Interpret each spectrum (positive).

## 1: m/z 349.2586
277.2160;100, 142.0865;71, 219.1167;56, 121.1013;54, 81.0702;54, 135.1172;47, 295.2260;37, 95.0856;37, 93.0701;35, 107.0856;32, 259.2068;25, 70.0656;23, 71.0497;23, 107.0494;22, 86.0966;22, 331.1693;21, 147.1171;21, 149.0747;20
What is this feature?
Fragments with one fitting formula: 147.1171 C11H15+, 142.0865 C7H12NO2+, 135.1172 C10H15+, 121.1013 C9H13+, 107.0856 C8H11+, 107.0494 C7H7O+, 95.0856 C7H11+, 93.0701 C7H9+, 86.0966 C5H12N+, 81.0702 C6H9+, 71.0497 C4H7O+, 70.0656 C4H8N+. tR 208 s.

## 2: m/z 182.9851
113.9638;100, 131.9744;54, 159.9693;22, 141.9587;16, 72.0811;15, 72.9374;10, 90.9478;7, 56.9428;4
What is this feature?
Reads as inorganic or metal-containing ion. tR 209 s.

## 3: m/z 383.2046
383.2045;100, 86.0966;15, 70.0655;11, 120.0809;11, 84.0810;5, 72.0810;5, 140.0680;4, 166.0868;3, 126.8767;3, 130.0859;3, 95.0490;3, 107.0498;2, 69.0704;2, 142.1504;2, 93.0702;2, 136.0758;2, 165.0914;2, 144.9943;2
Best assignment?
Fragments with one fitting formula: 136.0758 C8H10NO+, 120.0809 C8H10N+, 107.0498 C7H7O+, 93.0702 C7H9+, 86.0966 C5H12N+, 84.0810 C5H10N+, 72.0810 C4H10N+, 70.0655 C4H8N+, 69.0704 C5H9+. tR 210 s.

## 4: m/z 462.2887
150.0586;100 (C5H12NO2S+), 133.0319;43 (C5H9O2S+), 104.0530;40 (C4H10NS+), 86.0966;15 (C5H12N+), 56.0500;11 (C3H6N+), 97.1014;6 (C7H13+), 102.0553;6 (C4H8NO2+), 125.0960;6 (C8H13O+), 70.0655;6 (C4H8N+), 120.0808;5 (C8H10N+), 189.1124;4 (C9H17O4+), 129.1026;3, 71.0859;3, 61.0113;3
Annotation?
Tentative composition C23H44NO6S+. tR 210 s.

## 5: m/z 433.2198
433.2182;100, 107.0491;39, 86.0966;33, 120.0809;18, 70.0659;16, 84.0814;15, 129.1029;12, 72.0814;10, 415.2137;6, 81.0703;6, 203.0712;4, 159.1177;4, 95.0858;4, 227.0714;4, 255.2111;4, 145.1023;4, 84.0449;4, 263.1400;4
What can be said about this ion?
Fragments with one fitting formula: 159.1177 C12H15+, 129.1029 C6H13N2O+, 120.0809 C8H10N+, 95.0858 C7H11+, 86.0966 C5H12N+, 84.0814 C5H10N+, 84.0449 C4H6NO+, 81.0703 C6H9+, 72.0814 C4H10N+, 70.0659 C4H8N+. tR 211 s.

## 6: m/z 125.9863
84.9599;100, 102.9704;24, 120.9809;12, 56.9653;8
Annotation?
Reads as calcium adduct ion (CaC3H4NO2+). tR 211 s.

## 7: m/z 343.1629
202.0840;100 (C10H13NNaO2+), 325.1523;43 (C17H22N2NaO3+ (loss of H2O)), 146.0575;14 (C7H9NNaO+), 281.1631;10 (C16H22N2NaO+ (loss of CH2O3)), 86.0966;10 (C5H12N+), 184.0427;6, 203.0882;4, 326.1548;4, 70.0656;4, 95.0856;3, 81.0700;3
What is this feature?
Tentative composition C17H24N2NaO4+. This ion alone may not settle the call. tR 211 s.

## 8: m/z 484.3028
484.3018;100 (precursor), 140.0683;89, 110.0712;41 (C5H8N3+), 86.0966;32 (C5H12N+), 156.0772;27 (C6H10N3O2+), 70.0654;23 (C4H8N+), 120.0808;22 (C8H10N+), 72.0810;18 (C4H10N+), 126.0221;11, 84.0811;7 (C5H10N+), 438.2977;7 (C23H40N3O5+ (loss of CH2O2)), 420.2835;5, 109.1011;4 (C8H13+), 56.0500;4 (C3H6N+), 104.0531;4, 466.2893;4 (C24H40N3O6+ (loss of H2O)), 84.0447;4 (C4H6NO+), 159.1174;3
Which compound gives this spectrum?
Likely formula C24H41N3O7 ([M+H]+, ion C24H42N3O7+). This scan alone may not settle the call. tR 211 s.

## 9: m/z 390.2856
149.0236;100 (C8H5O3+), 86.0966;25, 57.0704;16 (C4H9+), 70.0655;15, 84.0808;14, 95.0855;8 (C7H11+), 120.0811;8, 313.1058;8, 71.0859;7 (C5H11+), 107.0855;7 (C8H11+), 93.0700;7 (C7H9+), 174.1494;7 (C9H20NO2+), 355.1181;6, 373.2031;6, 81.0700;6 (C6H9+), 133.1010;6 (C10H13+), 301.6736;5, 119.0856;5 (C9H11+)
Annotation?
Tentative composition C20H40NO6+. This scan alone may not settle the call. tR 212 s.

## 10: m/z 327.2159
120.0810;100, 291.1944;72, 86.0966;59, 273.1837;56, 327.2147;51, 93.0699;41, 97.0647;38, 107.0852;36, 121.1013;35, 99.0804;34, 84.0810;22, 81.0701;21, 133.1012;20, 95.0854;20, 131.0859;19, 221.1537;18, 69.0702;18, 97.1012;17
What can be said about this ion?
Precursor loses 2 H2O to 291.1944, 3 H2O to 273.1837. Fragments with one fitting formula: 133.1012 C10H13+, 131.0859 C10H11+, 121.1013 C9H13+, 120.0810 C8H10N+, 107.0852 C8H11+, 97.1012 C7H13+, 95.0854 C7H11+, 93.0699 C7H9+, 86.0966 C5H12N+, 84.0810 C5H10N+, 81.0701 C6H9+, 69.0702 C5H9+. tR 212 s.

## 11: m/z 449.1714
449.1701;100 (precursor), 86.0965;71 (C5H12N+), 120.0810;27 (C8H10N+), 143.1182;15 (C7H15N2O+), 140.0681;14 (C5H11NNaO2+), 279.1703;11 (C15H23N2O3+), 319.1087;11 (C14H20N2NaO3S+), 171.1128;10 (C8H15N2O2+), 70.0655;10 (C4H8N+), 84.0807;7 (C5H10N+), 110.0712;5, 166.0863;3 (C9H12NO2+), 431.1588;3, 118.0859;3 (C5H12NO2+), 156.0764;3, 72.0811;2
Which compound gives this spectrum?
Tentative composition C20H30N2NaO6S+. tR 212 s.
Structure candidates for C20H30N2O6S [M+Na]+, most likely first: CC(C)(CO)C(O)C(=O)NCCC(=O)NCCSC(=O)C(O)Cc1ccccc1 (in silico), p=0.15 | not listed, p=0.85

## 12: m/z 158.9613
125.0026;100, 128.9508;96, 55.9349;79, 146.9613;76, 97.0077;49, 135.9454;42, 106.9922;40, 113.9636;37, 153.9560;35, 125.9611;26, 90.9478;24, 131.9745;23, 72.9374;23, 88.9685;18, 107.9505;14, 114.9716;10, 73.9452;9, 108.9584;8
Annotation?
Reads as inorganic or metal-containing ion. tR 213 s.

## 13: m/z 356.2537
356.2541;100 (precursor), 213.1277;72 (C15H17O+), 231.1388;62 (C15H19O2+), 74.0716;62, 120.0806;31 (C8H10N+), 95.0855;28 (C7H11+), 84.0808;28 (C5H10N+), 70.0654;15 (C4H8N+), 230.1257;14, 123.1167;13 (C9H15+), 86.0966;13 (C5H12N+), 111.0804;12 (C7H11O+), 109.1013;11 (C8H13+), 93.0698;11 (C7H9+), 107.0855;10 (C8H11+), 81.0699;10 (C6H9+), 257.1857;10 (C13H25N2O3+ (loss of C5H9NO)), 145.1013;10 (C11H13+)
Annotation?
Likely formula C18H33N3O4 ([M+H]+, ion C18H34N3O4+). This scan alone may not settle the call. tR 213 s.

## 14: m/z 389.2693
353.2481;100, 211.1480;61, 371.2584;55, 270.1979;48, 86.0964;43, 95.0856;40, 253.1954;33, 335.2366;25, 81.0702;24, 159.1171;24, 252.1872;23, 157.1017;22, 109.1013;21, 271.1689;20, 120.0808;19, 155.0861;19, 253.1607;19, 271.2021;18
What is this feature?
Precursor loses H2O to 371.2584, 2 H2O to 353.2481, 3 H2O to 335.2366. Fragments with one fitting formula: 159.1171 C12H15+, 157.1017 C12H13+, 155.0861 C12H11+, 120.0808 C8H10N+, 109.1013 C8H13+, 95.0856 C7H11+, 86.0964 C5H12N+, 81.0702 C6H9+. tR 213 s.

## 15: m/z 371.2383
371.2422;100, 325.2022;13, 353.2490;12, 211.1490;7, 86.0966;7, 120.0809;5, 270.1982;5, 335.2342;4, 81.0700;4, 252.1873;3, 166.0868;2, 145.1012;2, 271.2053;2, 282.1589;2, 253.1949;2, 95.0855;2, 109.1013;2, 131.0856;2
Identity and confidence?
Fragments with one fitting formula: 145.1012 C11H13+, 131.0856 C10H11+, 120.0809 C8H10N+, 109.1013 C8H13+, 95.0855 C7H11+, 86.0966 C5H12N+, 81.0700 C6H9+. tR 214 s.
